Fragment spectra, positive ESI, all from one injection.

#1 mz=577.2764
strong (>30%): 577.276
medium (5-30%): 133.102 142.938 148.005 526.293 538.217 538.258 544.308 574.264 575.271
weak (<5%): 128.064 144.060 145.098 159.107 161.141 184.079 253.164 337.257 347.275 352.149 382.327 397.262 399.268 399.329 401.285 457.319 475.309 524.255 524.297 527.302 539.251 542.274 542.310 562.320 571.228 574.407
Fragments with one fitting formula: 161.141 C6H17N4O+, 145.098 C6H13N2O2+, 133.102 C10H13+. No confident formula. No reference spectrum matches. RT = 294 s

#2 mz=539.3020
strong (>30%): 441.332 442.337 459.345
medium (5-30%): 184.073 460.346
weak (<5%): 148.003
The ion is C27H48NaO7S+. This scan alone may not settle the call. RT = 326 s

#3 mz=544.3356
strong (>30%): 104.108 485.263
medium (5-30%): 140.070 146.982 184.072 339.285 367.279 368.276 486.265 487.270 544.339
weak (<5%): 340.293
Ion C26H52NNaO7P+, likely [M+Na]+ of C26H52NO7P; structure open. RT = 363 s.
Fragment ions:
  104.108 C5H14NO+
  140.070 C7H10NO2+
  146.982 C2H5NaO4P+
  485.263 C23H43NaO7P+
  544.339 C26H52NNaO7P+ (precursor)

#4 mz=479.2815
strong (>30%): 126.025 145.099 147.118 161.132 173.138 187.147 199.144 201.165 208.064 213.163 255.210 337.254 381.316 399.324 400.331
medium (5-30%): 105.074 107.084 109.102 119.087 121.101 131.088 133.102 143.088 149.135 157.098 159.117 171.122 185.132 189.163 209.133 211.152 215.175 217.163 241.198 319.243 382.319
Tentative composition C27H43O5S+. This scan alone may not settle the call. RT = 290 s

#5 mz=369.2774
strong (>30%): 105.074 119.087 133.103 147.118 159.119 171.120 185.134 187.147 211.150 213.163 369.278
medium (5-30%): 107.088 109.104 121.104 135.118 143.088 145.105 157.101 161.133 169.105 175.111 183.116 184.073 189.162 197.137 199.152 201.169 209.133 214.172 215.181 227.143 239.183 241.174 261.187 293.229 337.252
The ion is C25H37O2+. This scan alone may not settle the call. RT = 338 s

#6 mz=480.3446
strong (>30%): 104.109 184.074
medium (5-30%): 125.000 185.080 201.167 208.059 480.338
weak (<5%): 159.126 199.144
Ion C24H51NO6P+, likely [M+H]+ of C24H50NO6P; structure open. Likely class: Glycerophospholipids. This scan alone may not settle the call. RT = 351 s.
Fragment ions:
  125.000 C2H6O4P+
  184.074 C5H15NO4P+

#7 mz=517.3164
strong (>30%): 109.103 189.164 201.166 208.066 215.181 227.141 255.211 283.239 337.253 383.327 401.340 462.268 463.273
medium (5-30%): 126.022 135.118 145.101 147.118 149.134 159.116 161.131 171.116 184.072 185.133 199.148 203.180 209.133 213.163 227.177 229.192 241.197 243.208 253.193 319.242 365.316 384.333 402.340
The ion is C27H49O7S+. This scan alone may not settle the call. RT = 318 s

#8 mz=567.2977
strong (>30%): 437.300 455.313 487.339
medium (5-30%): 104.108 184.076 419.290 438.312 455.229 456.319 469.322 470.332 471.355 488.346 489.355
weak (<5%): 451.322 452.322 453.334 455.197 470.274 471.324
Neutral losses: H3PO4 to 469.322. Fragments with one fitting formula: 104.108 C5H14NO+. No confident formula. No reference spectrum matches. RT = 315 s

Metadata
Source given for the study: animalia
Instrument: maXis
Preparation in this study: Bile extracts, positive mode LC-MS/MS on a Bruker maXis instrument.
Material: bile
Method: positive mode LC-MS/MS, maXis
Study: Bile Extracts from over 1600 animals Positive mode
